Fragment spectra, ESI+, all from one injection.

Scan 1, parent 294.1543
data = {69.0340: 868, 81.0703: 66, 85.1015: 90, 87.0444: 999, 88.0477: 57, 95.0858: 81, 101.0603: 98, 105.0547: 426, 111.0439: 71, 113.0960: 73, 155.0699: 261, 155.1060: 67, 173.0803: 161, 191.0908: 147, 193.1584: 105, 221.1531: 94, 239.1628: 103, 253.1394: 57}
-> Low-mass fragments fit 105.0547 C4H9O3+, 101.0603 C5H9O2+, 95.0858 C7H11+, 87.0444 C4H7O2+, 85.1015 C6H13+, 81.0703 C6H9+, 69.0340 C4H5O+. Retention time: 657 s.

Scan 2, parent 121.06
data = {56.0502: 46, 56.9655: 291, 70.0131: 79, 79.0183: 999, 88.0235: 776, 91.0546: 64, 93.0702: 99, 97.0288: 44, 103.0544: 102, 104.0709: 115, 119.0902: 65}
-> No confident match or formula. Retention time: 662 s.

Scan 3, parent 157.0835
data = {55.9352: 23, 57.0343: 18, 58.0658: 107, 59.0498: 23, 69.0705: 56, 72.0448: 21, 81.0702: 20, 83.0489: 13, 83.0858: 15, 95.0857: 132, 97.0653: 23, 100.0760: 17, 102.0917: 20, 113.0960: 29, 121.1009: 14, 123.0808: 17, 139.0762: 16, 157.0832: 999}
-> Low-mass fragments fit 100.0760 C5H10NO+, 59.0498 C3H7O+. Retention time: 656 s.

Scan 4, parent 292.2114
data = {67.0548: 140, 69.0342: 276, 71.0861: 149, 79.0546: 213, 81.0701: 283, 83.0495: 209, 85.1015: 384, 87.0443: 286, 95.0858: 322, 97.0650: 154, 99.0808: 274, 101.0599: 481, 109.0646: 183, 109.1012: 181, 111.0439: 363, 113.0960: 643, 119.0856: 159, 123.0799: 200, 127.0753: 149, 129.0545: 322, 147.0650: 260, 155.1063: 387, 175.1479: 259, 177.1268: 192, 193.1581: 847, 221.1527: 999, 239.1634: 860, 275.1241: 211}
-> Low-mass fragments fit 119.0856 C9H11+, 113.0960 C7H13O+, 101.0599 C5H9O2+, 99.0808 C6H11O+, 95.0858 C7H11+, 87.0443 C4H7O2+, 85.1015 C6H13+, 83.0495 C5H7O+, 81.0701 C6H9+, 79.0546 C6H7+, 71.0861 C5H11+, 69.0342 C4H5O+, 67.0548 C5H7+. Retention time: 661 s.

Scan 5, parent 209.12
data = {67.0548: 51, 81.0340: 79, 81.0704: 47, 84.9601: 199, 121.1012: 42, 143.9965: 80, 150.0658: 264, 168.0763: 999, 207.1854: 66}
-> Unknown. Retention time: 658 s.

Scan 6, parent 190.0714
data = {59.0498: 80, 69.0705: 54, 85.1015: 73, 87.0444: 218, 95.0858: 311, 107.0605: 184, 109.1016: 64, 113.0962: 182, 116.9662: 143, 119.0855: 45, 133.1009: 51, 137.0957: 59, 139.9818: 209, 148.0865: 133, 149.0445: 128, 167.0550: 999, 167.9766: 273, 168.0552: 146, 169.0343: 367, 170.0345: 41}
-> Likely siloxane background ion. Confidence 0.95. Retention time: 663 s.

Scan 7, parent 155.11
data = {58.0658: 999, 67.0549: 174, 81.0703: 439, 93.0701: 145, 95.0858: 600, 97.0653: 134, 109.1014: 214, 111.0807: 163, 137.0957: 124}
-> Unassigned. Retention time: 661 s.

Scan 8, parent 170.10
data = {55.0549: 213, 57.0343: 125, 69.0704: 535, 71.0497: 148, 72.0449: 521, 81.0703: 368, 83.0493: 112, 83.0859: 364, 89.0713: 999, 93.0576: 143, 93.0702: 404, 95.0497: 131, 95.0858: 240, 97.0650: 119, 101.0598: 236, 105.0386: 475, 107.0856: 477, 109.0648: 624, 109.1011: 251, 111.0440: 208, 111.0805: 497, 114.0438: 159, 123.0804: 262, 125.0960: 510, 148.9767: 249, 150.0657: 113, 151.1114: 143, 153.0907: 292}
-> Low-mass fragments fit 109.1011 C8H13+, 107.0856 C8H11+, 95.0858 C7H11+, 93.0702 C7H9+, 89.0713 C3H9N2O+, 83.0859 C6H11+, 81.0703 C6H9+, 69.0704 C5H9+, 55.0549 C4H7+. Retention time: 665 s.

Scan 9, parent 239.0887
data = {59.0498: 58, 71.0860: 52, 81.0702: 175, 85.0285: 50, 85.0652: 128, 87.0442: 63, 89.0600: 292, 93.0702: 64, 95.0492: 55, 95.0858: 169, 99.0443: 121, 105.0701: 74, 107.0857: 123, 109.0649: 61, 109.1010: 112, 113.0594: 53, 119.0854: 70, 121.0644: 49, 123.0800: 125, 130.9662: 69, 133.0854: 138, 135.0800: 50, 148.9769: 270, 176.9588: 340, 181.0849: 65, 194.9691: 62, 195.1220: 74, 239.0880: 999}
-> Low-mass fragments fit 109.1010 C8H13+, 109.0649 C7H9O+, 107.0857 C8H11+, 99.0443 C5H7O2+, 95.0858 C7H11+, 95.0492 C6H7O+, 93.0702 C7H9+, 89.0600 C4H9O2+, 87.0442 C4H7O2+, 85.0652 C5H9O+, 85.0285 C4H5O2+, 81.0702 C6H9+, 71.0860 C5H11+, 59.0498 C3H7O+. Often a marker: 89.0600 (polyethylene glycol unit); isomers are possible. Retention time: 668 s.

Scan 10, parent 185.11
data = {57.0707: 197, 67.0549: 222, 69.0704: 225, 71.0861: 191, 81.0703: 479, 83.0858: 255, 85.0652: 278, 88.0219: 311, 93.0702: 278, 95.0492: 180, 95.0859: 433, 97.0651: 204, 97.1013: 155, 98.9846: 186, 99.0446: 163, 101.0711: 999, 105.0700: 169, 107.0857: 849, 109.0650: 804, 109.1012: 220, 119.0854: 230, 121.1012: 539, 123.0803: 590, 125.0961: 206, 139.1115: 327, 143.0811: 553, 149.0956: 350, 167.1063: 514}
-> Low-mass fragments fit 121.1012 C9H13+, 109.1012 C8H13+, 107.0857 C8H11+, 97.1013 C7H13+, 95.0859 C7H11+, 93.0702 C7H9+, 83.0858 C6H11+, 81.0703 C6H9+, 71.0861 C5H11+, 69.0704 C5H9+, 67.0549 C5H7+, 57.0707 C4H9+. Retention time: 668 s.

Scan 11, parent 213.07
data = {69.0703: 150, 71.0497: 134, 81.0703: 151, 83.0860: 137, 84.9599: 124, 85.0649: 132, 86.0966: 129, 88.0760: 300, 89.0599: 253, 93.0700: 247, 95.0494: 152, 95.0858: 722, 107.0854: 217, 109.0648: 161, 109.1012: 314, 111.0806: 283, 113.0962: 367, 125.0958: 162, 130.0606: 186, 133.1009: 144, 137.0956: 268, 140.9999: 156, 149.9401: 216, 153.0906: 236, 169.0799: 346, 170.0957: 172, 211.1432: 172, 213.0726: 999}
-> Low-mass fragments fit 113.0962 C7H13O+, 111.0806 C7H11O+, 109.1012 C8H13+, 109.0648 C7H9O+, 107.0854 C8H11+, 95.0858 C7H11+, 95.0494 C6H7O+, 93.0700 C7H9+, 88.0760 C4H10NO+, 86.0966 C5H12N+, 85.0649 C5H9O+, 83.0860 C6H11+, 81.0703 C6H9+, 71.0497 C4H7O+, 69.0703 C5H9+. Often a marker: 86.0966 (leucine or isoleucine immonium); isomers are possible. Retention time: 667 s.

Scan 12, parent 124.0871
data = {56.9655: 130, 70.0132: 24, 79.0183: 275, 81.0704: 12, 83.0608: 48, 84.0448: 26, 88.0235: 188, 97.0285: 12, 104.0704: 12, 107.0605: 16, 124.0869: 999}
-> Low-mass fragments fit 107.0605 C6H7N2+, 83.0608 C4H7N2+. Retention time: 665 s.

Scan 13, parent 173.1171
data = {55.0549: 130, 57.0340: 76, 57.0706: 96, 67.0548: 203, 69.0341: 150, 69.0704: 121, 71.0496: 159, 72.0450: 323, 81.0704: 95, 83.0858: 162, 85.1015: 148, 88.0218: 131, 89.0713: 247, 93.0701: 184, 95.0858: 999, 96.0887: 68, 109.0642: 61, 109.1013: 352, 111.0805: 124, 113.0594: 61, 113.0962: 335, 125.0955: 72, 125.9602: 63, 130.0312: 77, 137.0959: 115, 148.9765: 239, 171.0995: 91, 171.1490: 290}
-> Low-mass fragments fit 113.0962 C7H13O+, 111.0805 C7H11O+, 109.1013 C8H13+, 95.0858 C7H11+, 85.1015 C6H13+, 83.0858 C6H11+, 81.0704 C6H9+, 71.0496 C4H7O+, 69.0704 C5H9+, 69.0341 C4H5O+, 67.0548 C5H7+, 57.0706 C4H9+, 57.0340 C3H5O+, 55.0549 C4H7+. Retention time: 660 s.

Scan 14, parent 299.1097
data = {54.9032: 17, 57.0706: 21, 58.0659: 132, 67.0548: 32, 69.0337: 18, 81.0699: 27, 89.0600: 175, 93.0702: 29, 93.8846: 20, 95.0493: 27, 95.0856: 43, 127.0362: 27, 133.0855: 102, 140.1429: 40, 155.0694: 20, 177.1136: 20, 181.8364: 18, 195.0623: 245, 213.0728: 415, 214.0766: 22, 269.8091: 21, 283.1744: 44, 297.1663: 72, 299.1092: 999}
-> Low-mass fragments fit 95.0856 C7H11+, 95.0493 C6H7O+, 93.0702 C7H9+, 89.0600 C4H9O2+, 81.0699 C6H9+, 67.0548 C5H7+, 58.0659 C3H8N+. Often a marker: 89.0600 (polyethylene glycol unit); isomers are possible. Retention time: 656 s.

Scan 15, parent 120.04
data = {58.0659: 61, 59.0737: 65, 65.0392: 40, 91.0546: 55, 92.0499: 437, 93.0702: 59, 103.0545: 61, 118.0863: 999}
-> Unassigned. Retention time: 657 s.

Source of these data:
Organism: Streptomyces griseoflavus
Acquired on: Q Exactive
Preparation in this study: LC-purified hormaomycin analysed on a Q Exactive mass spectrometer.
Strain: W384
Method: Q Exactive
Run type: standard
Material: hormaomycin (LC purified)
Data set: hormaomycin (Streptomyces griseoflavus W384)
MassIVE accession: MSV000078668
